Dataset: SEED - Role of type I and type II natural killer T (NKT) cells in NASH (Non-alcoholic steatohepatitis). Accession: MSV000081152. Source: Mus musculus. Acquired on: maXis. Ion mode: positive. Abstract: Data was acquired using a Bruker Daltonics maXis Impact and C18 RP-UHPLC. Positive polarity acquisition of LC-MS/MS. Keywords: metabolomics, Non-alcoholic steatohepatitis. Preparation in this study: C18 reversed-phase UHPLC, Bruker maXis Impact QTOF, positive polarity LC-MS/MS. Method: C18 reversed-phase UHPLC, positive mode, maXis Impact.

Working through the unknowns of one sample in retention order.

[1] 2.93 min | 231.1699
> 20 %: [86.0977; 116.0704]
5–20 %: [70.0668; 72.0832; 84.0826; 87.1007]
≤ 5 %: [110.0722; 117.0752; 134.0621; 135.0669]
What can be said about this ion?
The ion is C11H23N2O3+. A better scan would help confirm this.

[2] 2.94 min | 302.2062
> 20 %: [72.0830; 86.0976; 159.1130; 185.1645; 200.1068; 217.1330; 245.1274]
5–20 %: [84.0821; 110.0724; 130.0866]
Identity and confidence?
Ion formula probably C14H28N3O4+.

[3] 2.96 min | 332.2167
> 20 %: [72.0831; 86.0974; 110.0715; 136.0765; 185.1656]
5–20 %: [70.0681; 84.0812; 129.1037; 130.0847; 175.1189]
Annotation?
The ion is C15H30N3O5+. A better scan would help confirm this.

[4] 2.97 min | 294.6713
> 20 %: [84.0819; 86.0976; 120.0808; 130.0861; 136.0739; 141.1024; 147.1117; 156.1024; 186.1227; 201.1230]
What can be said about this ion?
Not annotated.

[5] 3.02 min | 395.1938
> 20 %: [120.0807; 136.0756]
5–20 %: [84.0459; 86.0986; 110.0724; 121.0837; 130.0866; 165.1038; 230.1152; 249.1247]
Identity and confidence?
Fragments with one fitting formula: 136.0756 C8H10NO+, 130.0866 C6H12NO2+, 120.0807 C8H10N+. Commonly read as 136.0756 (tyrosine immonium), 120.0807 (phenylalanine immonium), though other structures fit.

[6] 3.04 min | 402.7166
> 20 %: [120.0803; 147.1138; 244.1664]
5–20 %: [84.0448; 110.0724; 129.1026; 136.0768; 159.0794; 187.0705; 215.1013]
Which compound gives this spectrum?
Fragments with one fitting formula: 129.1026 C6H13N2O+, 120.0803 C8H10N+, 84.0448 C4H6NO+. Commonly read as 120.0803 (phenylalanine immonium), though other structures fit.

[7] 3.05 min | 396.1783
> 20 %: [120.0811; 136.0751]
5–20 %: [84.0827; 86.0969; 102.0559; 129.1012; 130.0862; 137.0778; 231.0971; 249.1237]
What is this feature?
Fragments with one fitting formula: 130.0862 C6H12NO2+, 120.0811 C8H10N+, 86.0969 C5H12N+. Commonly read as 120.0811 (phenylalanine immonium), 86.0969 (leucine or isoleucine immonium), though other structures fit.

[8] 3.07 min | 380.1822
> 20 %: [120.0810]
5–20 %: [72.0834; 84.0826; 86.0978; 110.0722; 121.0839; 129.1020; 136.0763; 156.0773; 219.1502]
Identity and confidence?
Ion C18H26N3O6+, likely [M+H]+ of C18H25N3O6; structure open.
Peak assignments: 120.0810: C8H10N+ | 129.1020: C6H13N2O+ | 136.0763: C8H10NO+ | 156.0773: C6H10N3O2+
Candidates for C18H25N3O6 [M+H]+, with the chance of each: Val-Phe-Asp, CC(C)C(N)C(=O)NC(Cc1ccccc1)C(=O)NC(CC(=O)O)C(=O)O (20%) | something else (80%)

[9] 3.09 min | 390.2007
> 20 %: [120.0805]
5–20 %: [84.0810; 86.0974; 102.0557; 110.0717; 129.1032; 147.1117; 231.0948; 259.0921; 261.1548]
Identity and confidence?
Fragments with one fitting formula: 120.0805 C8H10N+, 84.0810 C5H10N+. Commonly read as 120.0805 (phenylalanine immonium), though other structures fit.

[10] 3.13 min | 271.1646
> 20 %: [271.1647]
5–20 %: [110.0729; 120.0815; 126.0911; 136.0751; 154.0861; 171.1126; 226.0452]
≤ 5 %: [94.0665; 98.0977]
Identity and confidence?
Ion C13H23N2O4+, likely [M+H]+ of C13H22N2O4; structure open. A better scan would help confirm this.
Peak assignments: 120.0815: C8H10N+ (loss of C5H13NO4) | 126.0911: C7H12NO+ (loss of C6H11NO3) | 136.0751: C8H10NO+ (loss of C5H13NO3) | 154.0861: C8H12NO2+ (loss of C5H11NO2) | 171.1126: C8H15N2O2+ (loss of C5H8O2) | 271.1647: C13H23N2O4+ (precursor)

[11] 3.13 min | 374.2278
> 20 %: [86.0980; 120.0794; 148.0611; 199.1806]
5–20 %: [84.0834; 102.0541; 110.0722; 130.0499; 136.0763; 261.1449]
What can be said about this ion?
The ion is C17H32N3O6+.

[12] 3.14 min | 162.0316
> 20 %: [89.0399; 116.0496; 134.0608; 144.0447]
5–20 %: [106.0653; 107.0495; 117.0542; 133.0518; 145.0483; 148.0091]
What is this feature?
No confident match or formula.

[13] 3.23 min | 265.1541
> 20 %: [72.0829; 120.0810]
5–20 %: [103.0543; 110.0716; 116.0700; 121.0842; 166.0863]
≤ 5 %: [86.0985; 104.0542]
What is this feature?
Ion C14H21N2O3+, likely [M+H]+ of C14H20N2O3; structure open.
Peak assignments: 103.0543: C8H7+ (loss of C6H14N2O3) | 116.0700: C5H10NO2+ (loss of C9H11NO) | 120.0810: C8H10N+ (loss of C6H11NO3) | 166.0863: C9H12NO2+ (loss of C5H9NO)
Candidates for C14H20N2O3 [M+H]+, with the chance of each: Valylphenylalanine, CC(C)C(N)C(=O)NC(Cc1ccccc1)C(=O)O (10%) | something else (90%)

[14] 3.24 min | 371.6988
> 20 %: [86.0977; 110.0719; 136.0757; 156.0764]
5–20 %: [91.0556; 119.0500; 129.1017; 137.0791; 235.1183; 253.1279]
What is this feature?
Fragments with one fitting formula: 156.0764 C6H10N3O2+, 136.0757 C8H10NO+. Commonly read as 136.0757 (tyrosine immonium), though other structures fit.

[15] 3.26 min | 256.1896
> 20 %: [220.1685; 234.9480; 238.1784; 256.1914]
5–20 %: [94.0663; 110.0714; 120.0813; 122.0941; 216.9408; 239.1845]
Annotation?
The ion is C14H26NO3+. A better scan would help confirm this.

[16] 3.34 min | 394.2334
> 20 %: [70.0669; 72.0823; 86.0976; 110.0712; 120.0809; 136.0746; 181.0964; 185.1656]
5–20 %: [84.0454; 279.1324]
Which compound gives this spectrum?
The ion is C20H32N3O5+.
Peak assignments: 110.0712: C5H8N3+ | 120.0809: C8H10N+ | 136.0746: C8H10NO+ | 181.0964: C9H13N2O2+ | 185.1656: C10H21N2O+

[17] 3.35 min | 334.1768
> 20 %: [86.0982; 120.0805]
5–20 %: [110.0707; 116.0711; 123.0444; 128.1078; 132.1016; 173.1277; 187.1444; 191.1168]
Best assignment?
Ion formula probably C17H24N3O4+. A better scan would help confirm this.
Peak assignments: 110.0707: C5H8N3+ | 116.0711: C5H10NO2+ | 120.0805: C8H10N+ | 123.0444: C7H7O2+ | 128.1078: C7H14NO+ | 132.1016: C6H14NO2+ | 173.1277: C8H17N2O2+ (loss of C9H7NO2) | 187.1444: C9H19N2O2+ (loss of C8H5NO2) | 191.1168: C11H15N2O+ (loss of C6H9NO3)

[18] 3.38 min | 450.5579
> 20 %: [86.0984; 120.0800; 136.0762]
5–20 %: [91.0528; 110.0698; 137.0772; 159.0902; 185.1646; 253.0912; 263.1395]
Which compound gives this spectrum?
Fragments with one fitting formula: 136.0762 C8H10NO+, 120.0800 C8H10N+. Commonly read as 136.0762 (tyrosine immonium), 120.0800 (phenylalanine immonium), though other structures fit.

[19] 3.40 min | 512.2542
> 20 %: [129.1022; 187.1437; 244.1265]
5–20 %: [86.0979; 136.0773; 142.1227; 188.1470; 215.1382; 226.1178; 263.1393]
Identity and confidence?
Fragments with one fitting formula: 142.1227 C8H16NO+, 129.1022 C6H13N2O+.

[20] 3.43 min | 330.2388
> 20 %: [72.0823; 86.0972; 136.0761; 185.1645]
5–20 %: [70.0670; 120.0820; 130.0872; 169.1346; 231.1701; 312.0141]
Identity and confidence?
Ion C16H32N3O4+, likely [M+H]+ of C16H31N3O4; structure open. A better scan would help confirm this.
Peak assignments: 86.0972: C5H12N+ | 136.0761: C8H10NO+ (loss of C8H22N2O3) | 185.1645: C10H21N2O+ (loss of C6H11NO3) | 231.1701: C11H23N2O3+ (loss of C5H9NO)

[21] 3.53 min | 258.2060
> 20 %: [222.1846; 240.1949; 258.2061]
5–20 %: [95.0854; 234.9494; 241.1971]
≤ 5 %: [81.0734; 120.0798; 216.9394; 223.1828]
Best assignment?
Ion C14H28NO3+, likely [M+H]+ of C14H27NO3; structure open. A better scan would help confirm this.
Peak assignments: 95.0854: C7H11+ (loss of C7H17NO3) | 222.1846: C14H24NO+ (loss of 2 H2O) | 240.1949: C14H26NO2+ (loss of H2O) | 258.2061: C14H28NO3+ (precursor)

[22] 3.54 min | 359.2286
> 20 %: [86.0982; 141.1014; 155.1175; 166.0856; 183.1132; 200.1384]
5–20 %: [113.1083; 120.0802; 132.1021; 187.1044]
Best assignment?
Tentatively Asn-Ile-Leu, CCC(C)C(NC(=O)C(N)CC(N)=O)C(=O)NC(CC(C)C)C(=O)O or a related isomer (C16H30N4O5, [M+H]+).
Peak assignments: 120.0802: C8H10N+ | 132.1021: C6H14NO2+ | 141.1014: C7H13N2O+ | 155.1175: C8H15N2O+ | 166.0856: C9H12NO2+ (loss of C7H19N3O3) | 183.1132: C9H15N2O2+ (loss of C7H16N2O3) | 200.1384: C9H18N3O2+ (loss of C7H13NO3)

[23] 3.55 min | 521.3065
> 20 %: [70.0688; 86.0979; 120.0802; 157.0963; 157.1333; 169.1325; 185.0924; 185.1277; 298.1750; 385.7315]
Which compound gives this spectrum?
Fragments with one fitting formula: 157.1333 C8H17N2O+, 120.0802 C8H10N+. Commonly read as 120.0802 (phenylalanine immonium), though other structures fit.

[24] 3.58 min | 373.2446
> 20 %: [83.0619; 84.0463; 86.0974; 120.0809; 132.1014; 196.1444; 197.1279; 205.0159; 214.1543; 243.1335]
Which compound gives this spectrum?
Ion C17H33N4O5+, likely [M+H]+ of C17H32N4O5; structure open.
Peak assignments: 120.0809: C8H10N+ | 132.1014: C6H14NO2+ | 196.1444: C10H18N3O+ (loss of C7H15NO4) | 197.1279: C10H17N2O2+ (loss of C7H16N2O3) | 214.1543: C10H20N3O2+ (loss of C7H13NO3) | 243.1335: C11H19N2O4+ (loss of C6H14N2O)

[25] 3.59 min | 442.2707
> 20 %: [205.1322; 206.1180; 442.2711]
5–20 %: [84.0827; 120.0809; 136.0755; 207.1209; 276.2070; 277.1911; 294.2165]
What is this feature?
Ion C25H36N3O4+, likely [M+H]+ of C25H35N3O4; structure open.
Peak assignments: 120.0809: C8H10N+ | 136.0755: C8H10NO+ | 206.1180: C12H16NO2+ | 276.2070: C16H26N3O+ (loss of C9H10O3) | 277.1911: C16H25N2O2+ (loss of C9H11NO2) | 294.2165: C16H28N3O2+ (loss of C9H8O2) | 442.2711: C25H36N3O4+ (precursor)
Candidates for C25H35N3O4 [M+H]+, with the chance of each: NCCCCN(CCCNC(=O)CCc1ccc(O)cc1)C(=O)CCc1ccc(O)cc1 (in silico) (13%) | O=C(CCc1ccc(O)cc1)NCCCCNCCCNC(=O)CCc1ccc(O)cc1 (in silico) (5%) | something else (82%)

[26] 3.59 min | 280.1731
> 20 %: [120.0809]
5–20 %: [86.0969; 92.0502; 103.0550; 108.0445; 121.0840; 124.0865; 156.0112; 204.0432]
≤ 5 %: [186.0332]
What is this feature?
Ion C15H23N2O3+, likely [M+H]+ of C15H22N2O3; structure open. The selected precursor is its M+1 isotope peak.

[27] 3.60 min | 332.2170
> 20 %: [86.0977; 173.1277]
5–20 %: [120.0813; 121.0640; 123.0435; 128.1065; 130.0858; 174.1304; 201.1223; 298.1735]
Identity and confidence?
Ion formula probably C15H30N3O5+.
Peak assignments: 120.0813: C8H10N+ | 121.0640: C8H9O+ | 123.0435: C7H7O2+ | 128.1065: C7H14NO+ | 130.0858: C6H12NO2+ | 173.1277: C8H17N2O2+ (loss of C7H13NO3) | 201.1223: C9H17N2O3+ (loss of C6H13NO2)
Candidates for C15H29N3O5 [M+H]+, with the chance of each: Ser-Leu-Leu, CC(C)CC(NC(=O)C(CC(C)C)NC(=O)C(N)CO)C(=O)O (15%) | Ser-Ile-Ile, CCC(C)C(NC(=O)C(NC(=O)C(N)CO)C(C)CC)C(=O)O (4%) | Thr-Val-Leu, CC(C)CC(NC(=O)C(NC(=O)C(N)C(C)O)C(C)C)C(=O)O (4%) | Ser-Ile-Leu, CCC(C)C(NC(=O)C(N)CO)C(=O)NC(CC(C)C)C(=O)O (4%) | Ser-Leu-Ile, CCC(C)C(NC(=O)C(CC(C)C)NC(=O)C(N)CO)C(=O)O (3%) | something else (70%)

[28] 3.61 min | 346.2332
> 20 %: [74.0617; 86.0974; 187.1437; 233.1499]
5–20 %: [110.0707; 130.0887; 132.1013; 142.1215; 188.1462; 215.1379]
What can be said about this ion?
The ion is C16H32N3O5+.
Peak assignments: 110.0707: C5H8N3+ | 132.1013: C6H14NO2+ | 187.1437: C9H19N2O2+ (loss of C7H13NO3) | 215.1379: C10H19N2O3+ (loss of C6H13NO2) | 233.1499: C10H21N2O4+ (loss of C6H11NO)

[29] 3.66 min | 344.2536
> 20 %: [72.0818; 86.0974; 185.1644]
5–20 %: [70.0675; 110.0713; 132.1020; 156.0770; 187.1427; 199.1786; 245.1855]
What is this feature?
The ion is C17H34N3O4+. A better scan would help confirm this.

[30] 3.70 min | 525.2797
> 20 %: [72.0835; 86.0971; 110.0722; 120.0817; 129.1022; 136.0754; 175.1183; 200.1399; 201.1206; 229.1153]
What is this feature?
Fragments with one fitting formula: 136.0754 C8H10NO+, 129.1022 C6H13N2O+. Commonly read as 136.0754 (tyrosine immonium), though other structures fit.
